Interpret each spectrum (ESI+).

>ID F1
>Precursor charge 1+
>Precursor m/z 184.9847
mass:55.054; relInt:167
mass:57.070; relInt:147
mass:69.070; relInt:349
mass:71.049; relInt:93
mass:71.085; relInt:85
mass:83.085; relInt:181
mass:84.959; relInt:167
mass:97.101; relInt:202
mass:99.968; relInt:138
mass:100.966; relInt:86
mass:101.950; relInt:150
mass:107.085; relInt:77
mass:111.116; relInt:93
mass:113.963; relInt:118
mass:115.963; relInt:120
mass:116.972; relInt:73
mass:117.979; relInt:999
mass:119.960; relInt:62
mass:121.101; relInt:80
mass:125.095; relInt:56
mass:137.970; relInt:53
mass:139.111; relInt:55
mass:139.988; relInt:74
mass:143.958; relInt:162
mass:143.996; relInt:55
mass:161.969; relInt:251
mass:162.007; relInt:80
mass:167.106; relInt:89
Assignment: Reads as inorganic or metal-containing ion. This scan alone may not settle the call. RT = 1386 s

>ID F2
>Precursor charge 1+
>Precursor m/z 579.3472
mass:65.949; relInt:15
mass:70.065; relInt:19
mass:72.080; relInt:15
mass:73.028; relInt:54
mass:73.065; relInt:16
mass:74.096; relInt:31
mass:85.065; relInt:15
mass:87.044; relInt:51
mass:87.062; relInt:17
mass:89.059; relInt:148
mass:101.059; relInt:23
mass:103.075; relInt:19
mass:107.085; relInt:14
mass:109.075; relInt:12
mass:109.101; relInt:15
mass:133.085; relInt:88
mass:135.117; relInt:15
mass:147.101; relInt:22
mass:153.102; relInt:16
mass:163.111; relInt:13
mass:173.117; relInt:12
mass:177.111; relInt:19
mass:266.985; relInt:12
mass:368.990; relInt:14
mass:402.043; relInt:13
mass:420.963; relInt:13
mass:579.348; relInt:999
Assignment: Small ions: 173.117 C9H17O3+, 163.111 C11H15O+, 153.102 C8H13N2O+, 147.101 C7H15O3+, 135.117 C10H15+, 133.085 C6H13O3+, 109.101 C8H13+, 109.075 C6H9N2+, 107.085 C8H11+, 103.075 C5H11O2+, 101.059 C5H9O2+, 89.059 C4H9O2+, 87.044 C4H7O2+, 85.065 C5H9O+, 74.096 C4H12N+, 73.065 C4H9O+, 73.028 C3H5O2+, 72.080 C4H10N+, 70.065 C4H8N+. Ranked ion formulas (unconfirmed): C28H47N6O7+ (score 0.14, explains 89%). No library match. RT = 1387 s

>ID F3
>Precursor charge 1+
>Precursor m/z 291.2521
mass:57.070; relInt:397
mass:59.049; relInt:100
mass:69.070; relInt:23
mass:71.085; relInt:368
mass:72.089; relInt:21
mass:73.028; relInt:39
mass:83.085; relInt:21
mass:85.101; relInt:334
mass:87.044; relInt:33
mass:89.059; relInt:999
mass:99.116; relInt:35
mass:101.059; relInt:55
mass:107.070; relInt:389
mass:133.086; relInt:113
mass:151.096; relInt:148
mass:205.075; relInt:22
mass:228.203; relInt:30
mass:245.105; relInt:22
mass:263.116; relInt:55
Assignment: Tentatively 2-[2-(2-decoxyethoxy)ethoxy]ethanol, CCCCCCCCCCOCCOCCOCCO or a related isomer (C16H34O4, [M+H]+). Class: Organooxygen compounds. RT = 1387 s.
Possible structures for C16H34O4 [M+H]+ (probability): 2-[2-(2-decoxyethoxy)ethoxy]ethanol, CCCCCCCCCCOCCOCCOCCO, p=55% | 2-[2-(2-decan-2-yloxyethoxy)ethoxy]ethanol, CCCCCCCCC(C)OCCOCCOCCO, p=4% | other, p=41%
Peak assignments: 151.096 C6H15O4+ | 107.070 C4H11O3+ | 101.059 C5H9O2+ | 85.101 C6H13+ | 71.085 C5H11+ | 59.049 C3H7O+ | 57.070 C4H9+

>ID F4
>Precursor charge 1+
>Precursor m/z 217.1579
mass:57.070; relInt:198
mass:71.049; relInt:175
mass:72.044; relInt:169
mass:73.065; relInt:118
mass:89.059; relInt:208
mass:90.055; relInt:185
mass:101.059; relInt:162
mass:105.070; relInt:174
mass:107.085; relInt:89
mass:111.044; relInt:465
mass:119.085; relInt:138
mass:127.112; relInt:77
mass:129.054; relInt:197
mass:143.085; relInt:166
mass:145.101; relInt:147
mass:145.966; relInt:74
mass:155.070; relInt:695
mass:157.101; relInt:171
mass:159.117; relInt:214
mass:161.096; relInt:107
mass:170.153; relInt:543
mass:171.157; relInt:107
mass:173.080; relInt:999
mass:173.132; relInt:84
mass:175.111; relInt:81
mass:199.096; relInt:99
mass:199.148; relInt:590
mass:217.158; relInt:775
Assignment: Tentative composition C15H21O+. RT = 1387 s

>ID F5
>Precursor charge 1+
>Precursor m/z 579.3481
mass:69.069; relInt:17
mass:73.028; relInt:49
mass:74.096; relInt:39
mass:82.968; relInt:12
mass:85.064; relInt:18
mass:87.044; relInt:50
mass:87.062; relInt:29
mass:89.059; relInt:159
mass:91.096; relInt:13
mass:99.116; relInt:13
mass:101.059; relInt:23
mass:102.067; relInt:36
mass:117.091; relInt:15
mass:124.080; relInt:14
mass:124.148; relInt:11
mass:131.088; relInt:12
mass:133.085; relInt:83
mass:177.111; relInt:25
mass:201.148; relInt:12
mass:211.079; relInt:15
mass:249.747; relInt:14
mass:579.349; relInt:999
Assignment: Tentative composition C27H56KO10+. This ion alone may not settle the call. RT = 1388 s.
Peak assignments: 579.349 C27H56KO10+ precursor | 201.148 C11H21O3+ | 177.111 C8H17O4+ | 133.085 C6H13O3+ | 117.091 C6H13O2+ | 101.059 C5H9O2+ | 99.116 C7H15+ | 89.059 C4H9O2+ | 87.044 C4H7O2+ | 85.064 C5H9O+ | 73.028 C3H5O2+ | 69.069 C5H9+

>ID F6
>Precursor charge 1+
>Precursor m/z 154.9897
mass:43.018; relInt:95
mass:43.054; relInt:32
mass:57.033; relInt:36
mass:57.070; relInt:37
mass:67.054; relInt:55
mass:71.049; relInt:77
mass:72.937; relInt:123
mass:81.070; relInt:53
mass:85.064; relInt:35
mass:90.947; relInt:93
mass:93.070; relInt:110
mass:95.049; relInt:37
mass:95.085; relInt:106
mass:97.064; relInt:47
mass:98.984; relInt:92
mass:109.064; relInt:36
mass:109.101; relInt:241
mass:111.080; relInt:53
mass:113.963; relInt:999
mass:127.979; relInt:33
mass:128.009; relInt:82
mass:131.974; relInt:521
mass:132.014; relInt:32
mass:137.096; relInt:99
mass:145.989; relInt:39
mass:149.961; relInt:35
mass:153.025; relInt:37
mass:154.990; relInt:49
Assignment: Likely iron adduct ion: FeC4H7N2O+. RT = 1388 s

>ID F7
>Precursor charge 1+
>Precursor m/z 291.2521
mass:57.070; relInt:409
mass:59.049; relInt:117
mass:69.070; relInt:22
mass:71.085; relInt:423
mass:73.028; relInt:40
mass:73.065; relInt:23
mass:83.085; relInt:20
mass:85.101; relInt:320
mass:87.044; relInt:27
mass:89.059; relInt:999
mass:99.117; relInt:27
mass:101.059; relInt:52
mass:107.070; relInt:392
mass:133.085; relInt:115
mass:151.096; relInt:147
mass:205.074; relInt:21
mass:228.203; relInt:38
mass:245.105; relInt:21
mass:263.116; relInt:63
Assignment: Tentatively 2-[2-(2-decoxyethoxy)ethoxy]ethanol, CCCCCCCCCCOCCOCCOCCO or a related isomer (C16H34O4, [M+H]+). Class: Organooxygen compounds. RT = 1388 s.
Possible structures for C16H34O4 [M+H]+ (probability): 2-[2-(2-decoxyethoxy)ethoxy]ethanol, CCCCCCCCCCOCCOCCOCCO, p=55% | 2-[2-(2-decan-2-yloxyethoxy)ethoxy]ethanol, CCCCCCCCC(C)OCCOCCOCCO, p=4% | other, p=41%
Peak assignments: 151.096 C6H15O4+ | 107.070 C4H11O3+ | 101.059 C5H9O2+ | 85.101 C6H13+ | 73.028 C3H5O2+ | 71.085 C5H11+ | 59.049 C3H7O+ | 57.070 C4H9+

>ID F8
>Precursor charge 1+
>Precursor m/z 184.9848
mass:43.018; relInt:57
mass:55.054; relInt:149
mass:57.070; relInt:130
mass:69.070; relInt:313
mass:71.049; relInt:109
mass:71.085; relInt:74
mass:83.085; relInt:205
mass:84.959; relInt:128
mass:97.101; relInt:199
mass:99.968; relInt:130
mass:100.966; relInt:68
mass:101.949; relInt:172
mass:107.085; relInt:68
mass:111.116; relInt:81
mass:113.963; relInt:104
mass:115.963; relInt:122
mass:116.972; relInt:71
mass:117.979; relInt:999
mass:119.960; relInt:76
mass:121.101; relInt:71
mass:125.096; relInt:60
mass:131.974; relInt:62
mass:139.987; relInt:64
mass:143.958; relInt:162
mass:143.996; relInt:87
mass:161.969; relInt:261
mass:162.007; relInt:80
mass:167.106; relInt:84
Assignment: Small ions: 43.018 C2H3O+. No formula scored well. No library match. RT = 1388 s

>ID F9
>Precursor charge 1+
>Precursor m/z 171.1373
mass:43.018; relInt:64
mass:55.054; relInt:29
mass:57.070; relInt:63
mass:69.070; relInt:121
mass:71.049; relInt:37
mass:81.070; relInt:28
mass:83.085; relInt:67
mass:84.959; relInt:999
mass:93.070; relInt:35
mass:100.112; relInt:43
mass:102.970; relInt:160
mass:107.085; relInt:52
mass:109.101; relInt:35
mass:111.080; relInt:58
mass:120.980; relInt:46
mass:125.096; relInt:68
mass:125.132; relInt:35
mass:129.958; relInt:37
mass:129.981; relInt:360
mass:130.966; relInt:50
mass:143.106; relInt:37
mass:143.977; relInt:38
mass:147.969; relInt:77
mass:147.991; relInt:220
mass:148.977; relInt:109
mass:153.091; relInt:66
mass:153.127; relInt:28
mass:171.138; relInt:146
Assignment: Likely formula C10H18O2 ([M+H]+, ion C10H19O2+). Some main peaks are unassigned, so the spectrum may be mixed. RT = 1388 s

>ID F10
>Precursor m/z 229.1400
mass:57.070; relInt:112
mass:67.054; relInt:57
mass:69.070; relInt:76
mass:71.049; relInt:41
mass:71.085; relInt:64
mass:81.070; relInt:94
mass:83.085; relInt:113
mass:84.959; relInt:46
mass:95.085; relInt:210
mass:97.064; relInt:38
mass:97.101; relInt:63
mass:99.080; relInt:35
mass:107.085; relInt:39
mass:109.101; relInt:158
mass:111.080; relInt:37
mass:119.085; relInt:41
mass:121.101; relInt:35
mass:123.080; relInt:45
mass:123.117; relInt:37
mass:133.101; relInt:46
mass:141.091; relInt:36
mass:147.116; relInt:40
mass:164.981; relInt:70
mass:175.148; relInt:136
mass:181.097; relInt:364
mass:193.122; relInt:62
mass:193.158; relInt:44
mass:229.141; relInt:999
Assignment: Likely formula C10H22O4 ([M+Na]+, ion C10H22NaO4+). Class: Organooxygen compounds. This ion alone may not settle the call. RT = 1389 s.
Peak assignments: 229.141 C10H22NaO4+ precursor | 141.091 C8H13O2+ | 133.101 C10H13+ | 123.117 C9H15+ | 123.080 C8H11O+ | 121.101 C9H13+ | 119.085 C9H11+ | 111.080 C7H11O+ | 109.101 C8H13+ | 107.085 C8H11+ | 99.080 C6H11O+ | 97.101 C7H13+ | 97.064 C6H9O+ | 95.085 C7H11+ | 83.085 C6H11+ | 81.070 C6H9+ | 71.085 C5H11+ | 71.049 C4H7O+ | 69.070 C5H9+ | 67.054 C5H7+ | 57.070 C4H9+

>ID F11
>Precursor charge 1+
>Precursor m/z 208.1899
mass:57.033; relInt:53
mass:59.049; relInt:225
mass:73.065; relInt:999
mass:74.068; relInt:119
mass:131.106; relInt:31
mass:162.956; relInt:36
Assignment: Likely formula C10H22O3 ([M+NH4]+, ion C10H26NO3+). Class: Organooxygen compounds. RT = 1389 s.
Peak assignments: 73.065 C4H9O+ | 59.049 C3H7O+ | 57.033 C3H5O+

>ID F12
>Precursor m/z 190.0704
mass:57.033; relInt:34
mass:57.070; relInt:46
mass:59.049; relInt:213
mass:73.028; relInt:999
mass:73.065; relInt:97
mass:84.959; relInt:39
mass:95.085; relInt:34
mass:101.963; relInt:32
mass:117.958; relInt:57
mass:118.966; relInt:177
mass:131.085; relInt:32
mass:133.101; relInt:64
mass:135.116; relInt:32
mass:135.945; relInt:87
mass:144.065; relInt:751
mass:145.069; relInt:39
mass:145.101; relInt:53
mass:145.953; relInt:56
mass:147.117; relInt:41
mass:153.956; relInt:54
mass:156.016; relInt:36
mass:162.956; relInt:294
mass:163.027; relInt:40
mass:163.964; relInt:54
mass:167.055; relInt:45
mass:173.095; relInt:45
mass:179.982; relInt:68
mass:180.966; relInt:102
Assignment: Likely formula C7H11NO5 ([M+H]+, ion C7H12NO5+). RT = 1389 s.
Peak assignments: 144.065 C6H10NO3+ | 73.065 C4H9O+ | 73.028 C3H5O2+ | 59.049 C3H7O+ | 57.070 C4H9+

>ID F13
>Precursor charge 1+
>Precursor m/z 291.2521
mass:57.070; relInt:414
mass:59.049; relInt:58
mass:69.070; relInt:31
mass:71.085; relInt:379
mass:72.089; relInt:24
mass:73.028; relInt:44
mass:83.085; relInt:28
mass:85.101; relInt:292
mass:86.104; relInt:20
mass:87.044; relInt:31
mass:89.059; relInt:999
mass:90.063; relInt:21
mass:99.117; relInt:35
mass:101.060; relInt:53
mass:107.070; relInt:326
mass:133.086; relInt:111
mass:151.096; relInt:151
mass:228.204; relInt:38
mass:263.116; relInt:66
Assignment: Tentatively 2-[2-(2-decoxyethoxy)ethoxy]ethanol, CCCCCCCCCCOCCOCCOCCO or a related isomer (C16H34O4, [M+H]+). Class: Organooxygen compounds. RT = 1389 s.
Possible structures for C16H34O4 [M+H]+ (probability): 2-[2-(2-decoxyethoxy)ethoxy]ethanol, CCCCCCCCCCOCCOCCOCCO, p=55% | 2-[2-(2-decan-2-yloxyethoxy)ethoxy]ethanol, CCCCCCCCC(C)OCCOCCOCCO, p=4% | other, p=41%
Peak assignments: 151.096 C6H15O4+ | 107.070 C4H11O3+ | 101.060 C5H9O2+ | 85.101 C6H13+ | 73.028 C3H5O2+ | 71.085 C5H11+ | 59.049 C3H7O+ | 57.070 C4H9+

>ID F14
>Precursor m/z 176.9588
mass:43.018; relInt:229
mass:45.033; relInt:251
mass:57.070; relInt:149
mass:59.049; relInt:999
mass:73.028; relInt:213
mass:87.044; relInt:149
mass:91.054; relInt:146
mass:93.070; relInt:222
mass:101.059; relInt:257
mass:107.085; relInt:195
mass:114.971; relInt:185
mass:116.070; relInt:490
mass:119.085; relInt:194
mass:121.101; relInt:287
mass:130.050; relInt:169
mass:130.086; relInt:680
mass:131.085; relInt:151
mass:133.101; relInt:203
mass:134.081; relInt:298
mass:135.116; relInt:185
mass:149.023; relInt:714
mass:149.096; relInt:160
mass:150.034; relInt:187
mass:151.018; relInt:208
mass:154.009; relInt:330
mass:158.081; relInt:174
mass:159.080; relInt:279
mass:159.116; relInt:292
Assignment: No formula scored well. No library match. RT = 1389 s

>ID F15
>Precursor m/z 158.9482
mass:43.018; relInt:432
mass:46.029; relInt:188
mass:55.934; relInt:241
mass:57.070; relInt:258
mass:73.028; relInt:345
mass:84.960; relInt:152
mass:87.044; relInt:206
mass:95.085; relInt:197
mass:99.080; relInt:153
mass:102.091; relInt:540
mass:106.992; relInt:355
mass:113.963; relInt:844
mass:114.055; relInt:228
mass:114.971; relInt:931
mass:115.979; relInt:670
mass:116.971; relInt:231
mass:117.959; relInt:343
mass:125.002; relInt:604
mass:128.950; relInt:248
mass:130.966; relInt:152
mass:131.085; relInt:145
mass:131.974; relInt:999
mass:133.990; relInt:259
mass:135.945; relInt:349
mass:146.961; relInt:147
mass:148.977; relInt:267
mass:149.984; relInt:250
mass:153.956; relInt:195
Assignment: Likely iron adduct ion: FeC2H3N2O3+. RT = 1389 s

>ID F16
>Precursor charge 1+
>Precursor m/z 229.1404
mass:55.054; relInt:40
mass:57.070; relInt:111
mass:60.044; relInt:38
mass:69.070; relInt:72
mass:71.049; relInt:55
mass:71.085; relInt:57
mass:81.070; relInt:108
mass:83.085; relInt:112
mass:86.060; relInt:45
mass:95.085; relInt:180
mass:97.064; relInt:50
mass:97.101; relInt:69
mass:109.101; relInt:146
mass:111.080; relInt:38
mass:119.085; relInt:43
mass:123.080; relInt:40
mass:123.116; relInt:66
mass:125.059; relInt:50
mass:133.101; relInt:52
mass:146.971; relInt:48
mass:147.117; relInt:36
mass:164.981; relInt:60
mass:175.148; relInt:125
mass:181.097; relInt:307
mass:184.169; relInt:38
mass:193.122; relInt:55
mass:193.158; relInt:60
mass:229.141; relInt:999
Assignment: Tentative composition C10H22NaO4+. This ion alone may not settle the call. RT = 1390 s.
Peak assignments: 229.141 C10H22NaO4+ precursor | 133.101 C10H13+ | 123.116 C9H15+ | 123.080 C8H11O+ | 119.085 C9H11+ | 111.080 C7H11O+ | 109.101 C8H13+ | 97.101 C7H13+ | 97.064 C6H9O+ | 95.085 C7H11+ | 83.085 C6H11+ | 81.070 C6H9+ | 71.085 C5H11+ | 71.049 C4H7O+ | 69.070 C5H9+ | 57.070 C4H9+ | 55.054 C4H7+

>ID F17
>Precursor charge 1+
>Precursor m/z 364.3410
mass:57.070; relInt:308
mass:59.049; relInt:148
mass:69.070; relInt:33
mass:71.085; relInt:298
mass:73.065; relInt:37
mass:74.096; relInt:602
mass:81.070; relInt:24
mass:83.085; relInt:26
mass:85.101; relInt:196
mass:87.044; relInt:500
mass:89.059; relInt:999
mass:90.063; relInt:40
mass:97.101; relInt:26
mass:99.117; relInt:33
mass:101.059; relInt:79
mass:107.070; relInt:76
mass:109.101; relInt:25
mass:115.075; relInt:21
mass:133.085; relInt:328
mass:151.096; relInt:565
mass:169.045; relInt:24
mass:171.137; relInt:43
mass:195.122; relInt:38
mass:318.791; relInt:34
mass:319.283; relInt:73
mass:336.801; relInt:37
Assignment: Tentative composition C20H46NO4+. RT = 1390 s.
Peak assignments: 319.283 C18H39O4+ | 171.137 C10H19O2+ | 151.096 C6H15O4+ | 107.070 C4H11O3+ | 101.059 C5H9O2+ | 87.044 C4H7O2+ | 85.101 C6H13+ | 71.085 C5H11+ | 59.049 C3H7O+ | 57.070 C4H9+

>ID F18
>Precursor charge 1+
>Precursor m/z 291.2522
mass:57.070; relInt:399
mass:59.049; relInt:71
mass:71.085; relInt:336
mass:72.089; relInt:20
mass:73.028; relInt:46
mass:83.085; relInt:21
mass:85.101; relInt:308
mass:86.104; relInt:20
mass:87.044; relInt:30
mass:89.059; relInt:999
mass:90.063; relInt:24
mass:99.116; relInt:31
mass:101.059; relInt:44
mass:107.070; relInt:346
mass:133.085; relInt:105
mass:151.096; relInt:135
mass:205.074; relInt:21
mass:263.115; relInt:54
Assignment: Tentatively 2-[2-(2-decoxyethoxy)ethoxy]ethanol, CCCCCCCCCCOCCOCCOCCO or a related isomer (C16H34O4, [M+H]+). Class: Organooxygen compounds. RT = 1390 s.
Possible structures for C16H34O4 [M+H]+ (probability): 2-[2-(2-decoxyethoxy)ethoxy]ethanol, CCCCCCCCCCOCCOCCOCCO, p=55% | 2-[2-(2-decan-2-yloxyethoxy)ethoxy]ethanol, CCCCCCCCC(C)OCCOCCOCCO, p=4% | other, p=41%
Peak assignments: 151.096 C6H15O4+ | 107.070 C4H11O3+ | 101.059 C5H9O2+ | 85.101 C6H13+ | 73.028 C3H5O2+ | 71.085 C5H11+ | 59.049 C3H7O+ | 57.070 C4H9+

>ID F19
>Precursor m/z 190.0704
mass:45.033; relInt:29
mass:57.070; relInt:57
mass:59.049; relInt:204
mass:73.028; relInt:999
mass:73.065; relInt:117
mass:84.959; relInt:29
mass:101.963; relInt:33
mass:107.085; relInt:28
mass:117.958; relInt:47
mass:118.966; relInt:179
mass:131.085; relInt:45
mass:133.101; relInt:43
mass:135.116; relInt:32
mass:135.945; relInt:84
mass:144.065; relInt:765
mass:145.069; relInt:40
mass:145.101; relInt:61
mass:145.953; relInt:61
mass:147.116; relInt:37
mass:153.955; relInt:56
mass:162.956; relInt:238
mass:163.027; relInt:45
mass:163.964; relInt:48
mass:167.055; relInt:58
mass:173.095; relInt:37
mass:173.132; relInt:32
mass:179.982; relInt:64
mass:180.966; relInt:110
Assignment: Likely formula C7H11NO5 ([M+H]+, ion C7H12NO5+). RT = 1390 s.
Peak assignments: 144.065 C6H10NO3+ | 73.065 C4H9O+ | 73.028 C3H5O2+ | 59.049 C3H7O+ | 57.070 C4H9+

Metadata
Organism or sample type: Archangium primigenium
Mass spectrometer: Orbitrap Fusion
Run details: method: Orbitrap Fusion
Dataset: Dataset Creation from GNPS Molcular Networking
